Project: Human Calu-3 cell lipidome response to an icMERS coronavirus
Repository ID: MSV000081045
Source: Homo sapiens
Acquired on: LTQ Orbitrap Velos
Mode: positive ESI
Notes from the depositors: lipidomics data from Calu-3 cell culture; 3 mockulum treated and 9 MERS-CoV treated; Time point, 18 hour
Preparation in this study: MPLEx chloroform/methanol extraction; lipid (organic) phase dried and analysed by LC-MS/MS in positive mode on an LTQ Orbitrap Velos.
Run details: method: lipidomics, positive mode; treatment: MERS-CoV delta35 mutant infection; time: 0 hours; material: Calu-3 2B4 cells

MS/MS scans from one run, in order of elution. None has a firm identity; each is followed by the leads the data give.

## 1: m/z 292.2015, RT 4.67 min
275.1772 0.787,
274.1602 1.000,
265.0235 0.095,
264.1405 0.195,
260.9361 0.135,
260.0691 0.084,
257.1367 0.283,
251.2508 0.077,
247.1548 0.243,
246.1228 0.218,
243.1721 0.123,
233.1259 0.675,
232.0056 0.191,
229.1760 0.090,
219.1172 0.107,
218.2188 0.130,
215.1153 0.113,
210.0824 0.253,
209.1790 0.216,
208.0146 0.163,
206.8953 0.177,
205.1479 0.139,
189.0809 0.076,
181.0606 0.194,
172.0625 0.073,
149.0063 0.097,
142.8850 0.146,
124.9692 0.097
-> Tentative composition C16H26N3O2+. This scan alone may not settle the call.

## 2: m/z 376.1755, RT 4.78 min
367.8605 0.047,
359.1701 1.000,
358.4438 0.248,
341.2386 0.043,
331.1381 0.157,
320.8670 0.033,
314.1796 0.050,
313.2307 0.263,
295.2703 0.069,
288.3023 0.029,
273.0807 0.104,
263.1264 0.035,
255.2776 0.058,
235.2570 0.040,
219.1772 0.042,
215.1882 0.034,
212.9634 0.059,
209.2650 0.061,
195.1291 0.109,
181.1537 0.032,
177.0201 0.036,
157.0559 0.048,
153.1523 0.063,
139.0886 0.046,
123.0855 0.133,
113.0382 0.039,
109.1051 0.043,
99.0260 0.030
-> Tentative composition C20H26NO6+. This scan alone may not settle the call.

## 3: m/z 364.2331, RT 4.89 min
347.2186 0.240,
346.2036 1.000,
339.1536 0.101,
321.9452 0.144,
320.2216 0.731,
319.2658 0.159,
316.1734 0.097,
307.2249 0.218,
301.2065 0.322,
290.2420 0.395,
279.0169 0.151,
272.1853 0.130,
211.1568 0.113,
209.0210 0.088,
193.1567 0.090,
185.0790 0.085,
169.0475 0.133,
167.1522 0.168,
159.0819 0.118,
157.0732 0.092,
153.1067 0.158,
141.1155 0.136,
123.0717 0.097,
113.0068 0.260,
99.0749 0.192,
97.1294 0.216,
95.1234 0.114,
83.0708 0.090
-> Not annotated.

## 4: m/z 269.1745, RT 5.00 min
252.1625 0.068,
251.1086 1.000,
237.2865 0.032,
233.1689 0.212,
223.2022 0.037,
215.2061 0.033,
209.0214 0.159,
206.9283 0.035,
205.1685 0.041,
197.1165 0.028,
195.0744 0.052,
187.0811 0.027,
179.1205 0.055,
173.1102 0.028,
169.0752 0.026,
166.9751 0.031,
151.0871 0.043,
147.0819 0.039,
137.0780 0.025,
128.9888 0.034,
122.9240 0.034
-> Composition C15H25O4+; not identified further. This scan alone may not settle the call. Some main peaks are unassigned, so the spectrum may be mixed.

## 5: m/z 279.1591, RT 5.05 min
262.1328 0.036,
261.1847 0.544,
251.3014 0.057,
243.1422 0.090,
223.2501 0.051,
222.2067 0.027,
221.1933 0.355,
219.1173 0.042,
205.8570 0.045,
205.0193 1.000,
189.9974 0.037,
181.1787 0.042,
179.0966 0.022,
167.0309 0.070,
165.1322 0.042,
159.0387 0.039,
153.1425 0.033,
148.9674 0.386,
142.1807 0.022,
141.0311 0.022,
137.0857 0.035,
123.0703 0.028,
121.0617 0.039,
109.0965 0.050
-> Composition C16H23O4+; not identified further. This scan alone may not settle the call. Some main peaks are unassigned, so the spectrum may be mixed.

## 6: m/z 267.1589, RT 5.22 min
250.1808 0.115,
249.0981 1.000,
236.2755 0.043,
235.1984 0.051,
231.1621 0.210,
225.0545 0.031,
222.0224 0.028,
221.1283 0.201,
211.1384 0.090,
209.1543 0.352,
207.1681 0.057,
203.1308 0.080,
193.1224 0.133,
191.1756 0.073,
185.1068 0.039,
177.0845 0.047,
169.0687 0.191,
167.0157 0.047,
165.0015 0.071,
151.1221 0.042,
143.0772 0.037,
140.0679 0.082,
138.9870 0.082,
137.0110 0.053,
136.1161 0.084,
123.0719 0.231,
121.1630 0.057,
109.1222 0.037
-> Tentative composition C15H23O4+. Some main peaks are unassigned, so the spectrum may be mixed.

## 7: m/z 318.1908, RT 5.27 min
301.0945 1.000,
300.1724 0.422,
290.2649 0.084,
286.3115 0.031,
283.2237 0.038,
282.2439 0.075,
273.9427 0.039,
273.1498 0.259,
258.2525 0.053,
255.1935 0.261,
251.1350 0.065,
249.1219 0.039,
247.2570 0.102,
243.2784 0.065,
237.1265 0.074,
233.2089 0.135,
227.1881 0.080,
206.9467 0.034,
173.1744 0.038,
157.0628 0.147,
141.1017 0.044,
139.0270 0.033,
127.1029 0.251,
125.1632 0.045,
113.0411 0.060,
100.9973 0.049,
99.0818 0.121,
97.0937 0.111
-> Tentative composition C15H28NO6+. This scan alone may not settle the call. Some main peaks are unassigned, so the spectrum may be mixed.

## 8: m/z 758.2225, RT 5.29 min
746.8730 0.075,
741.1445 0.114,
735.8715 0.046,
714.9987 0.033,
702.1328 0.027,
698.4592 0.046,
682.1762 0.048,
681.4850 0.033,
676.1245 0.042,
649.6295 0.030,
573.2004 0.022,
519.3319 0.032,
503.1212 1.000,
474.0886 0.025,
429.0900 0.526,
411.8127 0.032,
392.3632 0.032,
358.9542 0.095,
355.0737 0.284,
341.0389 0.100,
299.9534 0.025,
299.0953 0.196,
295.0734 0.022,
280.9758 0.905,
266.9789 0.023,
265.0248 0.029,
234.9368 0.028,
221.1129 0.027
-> Likely siloxane background ion. This scan alone may not settle the call. Estimated probability 0.93.

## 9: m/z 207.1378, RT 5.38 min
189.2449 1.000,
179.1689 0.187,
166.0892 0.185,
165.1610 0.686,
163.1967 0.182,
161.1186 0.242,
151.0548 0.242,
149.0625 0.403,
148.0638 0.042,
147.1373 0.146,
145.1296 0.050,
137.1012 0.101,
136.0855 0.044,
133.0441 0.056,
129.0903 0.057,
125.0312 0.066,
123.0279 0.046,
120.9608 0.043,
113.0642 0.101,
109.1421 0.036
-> Composition C13H19O2+; not identified further. This scan alone may not settle the call. Some main peaks are unassigned, so the spectrum may be mixed.

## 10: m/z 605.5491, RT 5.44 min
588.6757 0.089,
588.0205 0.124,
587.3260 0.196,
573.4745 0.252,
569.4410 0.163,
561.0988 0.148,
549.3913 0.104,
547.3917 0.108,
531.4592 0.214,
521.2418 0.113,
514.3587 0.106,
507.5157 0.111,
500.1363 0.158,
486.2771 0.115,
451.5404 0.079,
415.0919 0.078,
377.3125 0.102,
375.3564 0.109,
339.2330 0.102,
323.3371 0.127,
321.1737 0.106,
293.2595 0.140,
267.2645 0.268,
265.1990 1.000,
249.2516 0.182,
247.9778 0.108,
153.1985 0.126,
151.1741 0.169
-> Composition C39H73O4+; not identified further. This scan alone may not settle the call.

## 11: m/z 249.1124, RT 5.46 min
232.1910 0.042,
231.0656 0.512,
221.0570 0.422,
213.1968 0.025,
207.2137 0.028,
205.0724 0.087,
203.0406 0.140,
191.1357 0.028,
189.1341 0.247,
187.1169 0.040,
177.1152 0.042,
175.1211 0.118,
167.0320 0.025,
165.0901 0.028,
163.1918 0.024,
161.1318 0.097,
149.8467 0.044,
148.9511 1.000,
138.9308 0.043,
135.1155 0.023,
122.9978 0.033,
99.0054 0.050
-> Composition C14H17O4+; not identified further. This scan alone may not settle the call. Some main peaks are unassigned, so the spectrum may be mixed.

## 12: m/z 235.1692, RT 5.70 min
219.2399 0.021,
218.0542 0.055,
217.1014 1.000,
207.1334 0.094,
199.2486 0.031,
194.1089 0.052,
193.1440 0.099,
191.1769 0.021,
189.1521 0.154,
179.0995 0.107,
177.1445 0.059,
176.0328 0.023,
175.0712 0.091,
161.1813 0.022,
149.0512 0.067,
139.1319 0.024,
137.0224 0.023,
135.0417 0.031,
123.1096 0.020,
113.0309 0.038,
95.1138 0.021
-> Tentative composition C15H23O2+. This scan alone may not settle the call. Some main peaks are unassigned, so the spectrum may be mixed.

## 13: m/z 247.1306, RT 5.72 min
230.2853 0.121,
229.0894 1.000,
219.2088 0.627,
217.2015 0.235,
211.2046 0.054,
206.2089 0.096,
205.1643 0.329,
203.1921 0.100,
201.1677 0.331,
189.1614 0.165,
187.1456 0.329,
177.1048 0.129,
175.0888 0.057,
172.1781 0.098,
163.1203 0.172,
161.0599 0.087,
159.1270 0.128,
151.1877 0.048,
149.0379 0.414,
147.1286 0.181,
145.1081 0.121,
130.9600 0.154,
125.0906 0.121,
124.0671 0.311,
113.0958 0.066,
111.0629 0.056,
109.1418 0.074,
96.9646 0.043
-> Low-mass fragments fit 145.1081 C5H13N4O+, 113.0958 C7H13O+.

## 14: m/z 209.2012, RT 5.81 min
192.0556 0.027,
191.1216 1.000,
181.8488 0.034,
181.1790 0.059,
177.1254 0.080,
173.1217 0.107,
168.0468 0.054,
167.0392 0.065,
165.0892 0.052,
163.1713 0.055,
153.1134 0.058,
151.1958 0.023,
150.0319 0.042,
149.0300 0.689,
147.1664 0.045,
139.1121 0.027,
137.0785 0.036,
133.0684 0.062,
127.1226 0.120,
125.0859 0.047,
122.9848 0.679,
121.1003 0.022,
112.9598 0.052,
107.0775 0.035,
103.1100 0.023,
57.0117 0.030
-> Low-mass fragments fit 127.1226 C7H15N2+.

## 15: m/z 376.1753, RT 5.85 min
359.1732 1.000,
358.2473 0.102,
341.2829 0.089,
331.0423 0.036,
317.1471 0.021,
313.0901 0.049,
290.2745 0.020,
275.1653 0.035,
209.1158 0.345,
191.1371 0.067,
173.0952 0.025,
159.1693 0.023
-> Tentative composition C20H26NO6+. Estimated probability 0.55.
Assigned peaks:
  359.1732 C20H25NO5+•
Structure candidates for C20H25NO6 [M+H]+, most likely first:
  CCc1cc(OC)c2c(=O)c(OC)c(C=CC(=O)C(C)(C)O)[nH]c2c1OC, p=0.22
  none of these, p=0.78

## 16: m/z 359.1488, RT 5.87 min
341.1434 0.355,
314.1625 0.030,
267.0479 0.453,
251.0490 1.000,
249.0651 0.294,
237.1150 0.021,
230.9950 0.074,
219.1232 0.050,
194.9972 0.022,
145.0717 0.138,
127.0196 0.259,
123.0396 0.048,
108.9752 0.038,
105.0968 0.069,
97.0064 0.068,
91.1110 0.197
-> Tentative composition C20H23O6+. This scan alone may not settle the call. Some main peaks are unassigned, so the spectrum may be mixed.

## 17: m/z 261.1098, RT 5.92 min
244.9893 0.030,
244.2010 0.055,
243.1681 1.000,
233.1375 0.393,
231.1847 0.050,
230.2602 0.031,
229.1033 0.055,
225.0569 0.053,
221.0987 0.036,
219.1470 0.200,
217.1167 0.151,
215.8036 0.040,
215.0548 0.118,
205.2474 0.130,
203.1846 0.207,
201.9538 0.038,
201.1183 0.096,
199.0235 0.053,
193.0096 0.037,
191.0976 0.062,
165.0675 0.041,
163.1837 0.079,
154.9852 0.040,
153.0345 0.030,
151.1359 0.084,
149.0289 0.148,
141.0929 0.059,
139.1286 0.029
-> Tentative composition C13H18NaO4+. This scan alone may not settle the call.

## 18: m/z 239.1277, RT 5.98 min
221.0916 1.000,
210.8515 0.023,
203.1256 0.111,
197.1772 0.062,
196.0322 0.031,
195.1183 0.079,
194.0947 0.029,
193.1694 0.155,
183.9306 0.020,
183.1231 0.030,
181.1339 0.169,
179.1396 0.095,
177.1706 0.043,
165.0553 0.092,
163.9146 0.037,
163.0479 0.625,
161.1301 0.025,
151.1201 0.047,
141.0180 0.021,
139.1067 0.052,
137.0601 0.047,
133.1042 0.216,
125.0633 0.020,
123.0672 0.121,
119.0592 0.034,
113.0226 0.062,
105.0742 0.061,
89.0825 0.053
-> Tentative composition C13H19O4+. This scan alone may not settle the call. Some main peaks are unassigned, so the spectrum may be mixed.

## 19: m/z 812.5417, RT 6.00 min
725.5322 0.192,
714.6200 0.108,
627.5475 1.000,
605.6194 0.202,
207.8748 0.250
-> Tentative composition C44H79NO10P+. Estimated probability 0.64.
Assigned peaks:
  627.5475 C38H76O4P+
